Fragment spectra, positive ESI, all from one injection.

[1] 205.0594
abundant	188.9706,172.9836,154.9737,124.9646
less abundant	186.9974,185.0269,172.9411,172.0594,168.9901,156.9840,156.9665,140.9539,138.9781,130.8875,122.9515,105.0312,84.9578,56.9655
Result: Probably not a sample metabolite as such: calcium adduct ion, CaC4H16NO4Na+. Estimated probability 0.58. Retention 10.0 min.

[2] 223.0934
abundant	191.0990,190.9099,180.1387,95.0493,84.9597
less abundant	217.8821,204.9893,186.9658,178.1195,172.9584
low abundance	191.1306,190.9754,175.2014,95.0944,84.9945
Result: Tentative composition C10H16NaO4+. A better scan would help confirm this. Much of the strong signal is not assigned to this ion. Retention 10.1 min.

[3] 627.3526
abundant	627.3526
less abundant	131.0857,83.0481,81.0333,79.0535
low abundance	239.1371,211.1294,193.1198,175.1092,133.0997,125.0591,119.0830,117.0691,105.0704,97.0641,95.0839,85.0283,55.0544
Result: No confident match or formula. Retention 10.2 min.

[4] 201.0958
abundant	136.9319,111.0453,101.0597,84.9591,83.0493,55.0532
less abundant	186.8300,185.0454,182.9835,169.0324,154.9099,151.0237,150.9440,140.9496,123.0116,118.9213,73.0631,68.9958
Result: No confident match or formula. Retention 10.2 min.

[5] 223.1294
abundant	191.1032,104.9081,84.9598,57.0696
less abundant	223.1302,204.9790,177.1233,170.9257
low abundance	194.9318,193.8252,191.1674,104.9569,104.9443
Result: Tentative composition C11H20NaO3+. Estimated probability 0.72. Retention 10.2 min.
Peak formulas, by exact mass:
57.0696 = C4H9+
177.1233 = C10H18NaO+
191.1032 = C10H16NaO2+
223.1302 = C11H20NaO3+ precursor

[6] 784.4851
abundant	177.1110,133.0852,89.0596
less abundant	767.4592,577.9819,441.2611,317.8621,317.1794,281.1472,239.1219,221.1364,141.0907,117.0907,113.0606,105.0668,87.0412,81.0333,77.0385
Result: Likely HO-PEG17-OH, OCCOCCOCCOCCOCCOCCOCCOCCOCCOCCOCCOCCOCCOCCOCCOCCOCCO (C34H70O18, [M+NH4]+). Estimated probability 0.83. Retention 10.3 min.
Peak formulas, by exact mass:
77.0385 = C6H5+
81.0333 = C5H5O+
89.0596 = C4H9O2+
117.0907 = C6H13O2+
133.0852 = C6H13O3+
141.0907 = C8H13O2+
177.1110 = C8H17O4+
221.1364 = C10H21O5+
767.4592 = C34H71O18+
Possible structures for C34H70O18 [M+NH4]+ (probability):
0.83 HO-PEG17-OH, OCCOCCOCCOCCOCCOCCOCCOCCOCCOCCOCCOCCOCCOCCOCCOCCOCCO
0.17 none of these

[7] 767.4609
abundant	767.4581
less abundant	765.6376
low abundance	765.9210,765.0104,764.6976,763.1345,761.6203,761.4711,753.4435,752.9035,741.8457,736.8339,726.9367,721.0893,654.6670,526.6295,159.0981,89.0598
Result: Tentative composition C34H71O18+. A better scan would help confirm this. Retention 10.3 min.

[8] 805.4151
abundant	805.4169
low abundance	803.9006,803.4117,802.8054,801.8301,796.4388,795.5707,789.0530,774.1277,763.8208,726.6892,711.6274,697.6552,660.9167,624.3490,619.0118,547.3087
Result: Tentative composition C34H70KO18+. This ion alone may not settle the call. Retention 10.3 min.

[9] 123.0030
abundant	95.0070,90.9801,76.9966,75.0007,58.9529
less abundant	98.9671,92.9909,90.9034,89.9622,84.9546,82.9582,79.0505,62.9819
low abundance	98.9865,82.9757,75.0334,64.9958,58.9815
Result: Likely inorganic or metal-containing ion. A better scan would help confirm this. Estimated probability 0.76. Retention 10.3 min.

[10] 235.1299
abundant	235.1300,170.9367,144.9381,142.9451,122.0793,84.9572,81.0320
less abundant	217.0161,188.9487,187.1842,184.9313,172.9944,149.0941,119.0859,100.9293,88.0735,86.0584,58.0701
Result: No annotation. Retention 10.4 min.

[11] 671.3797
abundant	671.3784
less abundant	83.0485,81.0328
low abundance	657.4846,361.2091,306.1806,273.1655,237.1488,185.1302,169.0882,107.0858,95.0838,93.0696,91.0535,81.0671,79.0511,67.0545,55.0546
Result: Unknown. Retention 10.4 min.

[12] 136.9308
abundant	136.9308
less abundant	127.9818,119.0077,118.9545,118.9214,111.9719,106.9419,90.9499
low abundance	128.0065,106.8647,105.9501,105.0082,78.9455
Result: Likely inorganic or metal-containing ion. Estimated probability 0.65. Retention 10.4 min.

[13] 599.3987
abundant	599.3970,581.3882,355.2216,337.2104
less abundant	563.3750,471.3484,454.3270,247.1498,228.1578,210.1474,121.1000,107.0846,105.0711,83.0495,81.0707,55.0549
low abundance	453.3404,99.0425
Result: Likely formula C30H54N4O8 ([M+H]+, ion C30H55N4O8+). A better scan would help confirm this. Estimated probability 0.91. Retention 10.5 min.
Peak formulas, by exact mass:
55.0549 = C4H7+
83.0495 = C5H7O+
107.0846 = C8H11+
121.1000 = C9H13+
210.1474 = C12H20NO2+
228.1578 = C12H22NO3+
337.2104 = C18H29N2O4+
355.2216 = C18H31N2O5+
563.3750 = C30H51N4O6+
581.3882 = C30H53N4O7+
599.3970 = C30H55N4O8+ precursor
Possible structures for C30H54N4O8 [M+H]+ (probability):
0.11 O=C(O)CCCCC(=O)NCCCCCCNC(=O)CCCCC(=O)NCCCCCCNC(=O)CCCCC(=O)O (in silico)
0.05 O=C(O)CCCCCNC(=O)CCCCCNC(=O)CCCCCNC(=O)CCCCCNC(=O)CCCCC(=O)O
0.03 O=C(O)CCCCCNC(=O)CCCCCNC(=O)CCCCC(=O)NCCCCCC(=O)NCCCCCC(=O)O
0.81 none of these

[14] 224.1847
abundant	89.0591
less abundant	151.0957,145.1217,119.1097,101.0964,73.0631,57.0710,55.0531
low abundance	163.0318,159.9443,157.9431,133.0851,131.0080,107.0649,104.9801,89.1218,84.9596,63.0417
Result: Likely Triethylene glycol monobutyl ether, CCCCOCCOCCOCCO (C10H22O4, [M+NH4]+). Class: Organooxygen compounds. A better scan would help confirm this. Estimated probability 0.71. Retention 10.5 min.
Peak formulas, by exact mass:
55.0531 = C4H7+
89.0591 = C4H9O2+
101.0964 = C6H13O+
145.1217 = C8H17O2+
151.0957 = C6H15O4+
Possible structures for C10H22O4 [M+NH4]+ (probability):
0.71 Triethylene glycol monobutyl ether, CCCCOCCOCCOCCO
0.29 none of these

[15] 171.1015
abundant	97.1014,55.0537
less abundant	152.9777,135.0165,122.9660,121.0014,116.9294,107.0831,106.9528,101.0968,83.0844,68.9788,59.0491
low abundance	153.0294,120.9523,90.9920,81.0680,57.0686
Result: The ion is C9H15O3+. A better scan would help confirm this. Estimated probability 0.98. Retention 10.6 min.
Peak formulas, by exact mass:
55.0537 = C4H7+
59.0491 = C3H7O+
83.0844 = C6H11+
97.1014 = C7H13+

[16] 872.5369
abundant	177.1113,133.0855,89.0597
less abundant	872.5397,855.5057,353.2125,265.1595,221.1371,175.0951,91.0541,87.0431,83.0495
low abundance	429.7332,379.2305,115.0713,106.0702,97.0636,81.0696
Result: Tentatively OCCOCCOCCOCCOCCOCCOCCOCCOCCOCCOCCOCCOCCOCCOCCOCCOCCOCCOCCO (C38H78O20, [M+NH4]+). Class: Organooxygen compounds. Estimated probability 0.64. Retention 10.6 min.
Peak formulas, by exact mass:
81.0696 = C6H9+
83.0495 = C5H7O+
87.0431 = C4H7O2+
89.0597 = C4H9O2+
91.0541 = C7H7+
97.0636 = C6H9O+
133.0855 = C6H13O3+
175.0951 = C8H15O4+
177.1113 = C8H17O4+
221.1371 = C10H21O5+
353.2125 = C26H27N+•
379.2305 = C18H35O8+
872.5397 = C38H82NO20+ precursor
Possible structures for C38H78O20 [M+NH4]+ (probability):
0.64 OCCOCCOCCOCCOCCOCCOCCOCCOCCOCCOCCOCCOCCOCCOCCOCCOCCOCCOCCO
0.36 none of these

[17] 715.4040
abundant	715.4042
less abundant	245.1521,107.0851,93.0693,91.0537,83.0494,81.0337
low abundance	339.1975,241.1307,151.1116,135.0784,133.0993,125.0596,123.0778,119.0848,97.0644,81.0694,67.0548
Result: Tentative composition C40H59O11+. Estimated probability 0.58. Retention 10.7 min.
Peak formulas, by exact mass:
67.0548 = C5H7+
81.0337 = C5H5O+
81.0694 = C6H9+
83.0494 = C5H7O+
91.0537 = C7H7+
93.0693 = C7H9+
97.0644 = C6H9O+
107.0851 = C8H11+
119.0848 = C9H11+
125.0596 = C7H9O2+
151.1116 = C10H15O+
245.1521 = C16H21O2+
715.4042 = C40H59O11+ precursor
Possible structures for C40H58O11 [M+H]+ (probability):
0.23 C=C1CC2CCC34CC5OC6C(OC7CCC(CC(=O)CC8C(CC9OC(CCC1O2)CC(C)C9=C)OC(CC(O)CO)C8C)OC7C6O3)C5O4
0.07 C=C1CC2CCC34CC5OC6C(OC7CCC(CC(=O)CC8C(CC9OC(CCC1O2)CC(C)C9=C)OC(CCOC)C8OC)OC7C6O3)C5O4
0.06 C=C1CC2CCC34CC5OC6C(OC7CCC(CC(=O)CC8C(CC9OC(CCC1O2)CC(C)C9=C)OC(CCCO)C8OC)OC7C6O3)C5O4
0.06 C=C1CC2CCC34CC5OC6C(OC7CCC(CC(=O)CC8C(CC9OC(CCC1O2)CC(C)C9=C)OC(CC(C)O)C8OC)OC7C6O3)C5O4
0.58 none of these

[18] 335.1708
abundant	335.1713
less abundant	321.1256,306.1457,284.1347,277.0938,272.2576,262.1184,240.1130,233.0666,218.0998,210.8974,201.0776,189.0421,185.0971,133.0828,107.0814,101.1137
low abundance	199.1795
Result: No annotation. Retention 11.0 min.

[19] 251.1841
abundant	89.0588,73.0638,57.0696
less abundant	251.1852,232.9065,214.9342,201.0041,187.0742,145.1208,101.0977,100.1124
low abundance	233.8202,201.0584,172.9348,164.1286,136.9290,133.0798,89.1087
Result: Tentatively Tetraethyleneglycol monobutyl ether, CCCCOCCOCCOCCOCCO or a related isomer (C12H26O5, [M+H]+). Class: Organooxygen compounds. Estimated probability 0.51. Retention 11.0 min.
Peak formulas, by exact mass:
57.0696 = C4H9+
73.0638 = C4H9O+
89.0588 = C4H9O2+
145.1208 = C8H17O2+
251.1852 = C12H27O5+ precursor
Possible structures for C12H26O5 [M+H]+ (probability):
0.36 Tetraethyleneglycol monobutyl ether, CCCCOCCOCCOCCOCCO
0.64 none of these

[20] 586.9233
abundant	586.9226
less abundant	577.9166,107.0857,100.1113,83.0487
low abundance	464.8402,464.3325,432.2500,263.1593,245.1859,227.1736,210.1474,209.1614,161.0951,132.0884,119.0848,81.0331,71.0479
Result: Unassigned. Retention 11.0 min.

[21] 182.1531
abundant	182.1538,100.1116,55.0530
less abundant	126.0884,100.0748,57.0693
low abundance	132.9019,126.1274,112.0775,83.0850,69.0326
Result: Likely formula C11H19NO ([M+H]+, ion C11H20NO+). Estimated probability 0.74. Retention 11.1 min.
Peak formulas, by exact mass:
55.0530 = C4H7+
57.0693 = C4H9+
69.0326 = C4H5O+
83.0850 = C6H11+
100.0748 = C5H10NO+
100.1116 = C6H14N+
182.1538 = C11H20NO+ precursor

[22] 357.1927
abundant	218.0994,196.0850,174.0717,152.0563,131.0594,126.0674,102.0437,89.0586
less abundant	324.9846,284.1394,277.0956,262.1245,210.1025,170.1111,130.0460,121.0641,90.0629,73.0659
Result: No annotation. Retention 11.3 min.

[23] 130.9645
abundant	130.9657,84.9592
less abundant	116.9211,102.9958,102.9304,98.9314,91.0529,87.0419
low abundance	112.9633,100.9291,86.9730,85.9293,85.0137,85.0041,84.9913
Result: Likely inorganic or metal-containing ion. A better scan would help confirm this. Estimated probability 0.77. Retention 11.3 min.

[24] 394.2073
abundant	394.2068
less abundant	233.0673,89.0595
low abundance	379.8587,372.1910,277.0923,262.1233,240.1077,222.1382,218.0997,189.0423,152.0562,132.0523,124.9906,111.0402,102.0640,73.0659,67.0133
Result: No confident match or formula. Retention 11.5 min.

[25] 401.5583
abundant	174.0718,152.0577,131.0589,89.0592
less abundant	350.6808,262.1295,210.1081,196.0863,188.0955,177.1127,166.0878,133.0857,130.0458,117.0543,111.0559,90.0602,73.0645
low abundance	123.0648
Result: No annotation. Retention 11.6 min.

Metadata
Organism or sample type: Mus musculus
Acquired on: 6545 Q-TOF LC/MS
This injection: health: ARDS model; latitude and longitude as deposited: 40.00 N, 83.02 W; material: bronchoalveolar lavage fluid; extract: chloroform-methanol-water (1:3:1); treatment: sham (no EV treatment)
Dataset: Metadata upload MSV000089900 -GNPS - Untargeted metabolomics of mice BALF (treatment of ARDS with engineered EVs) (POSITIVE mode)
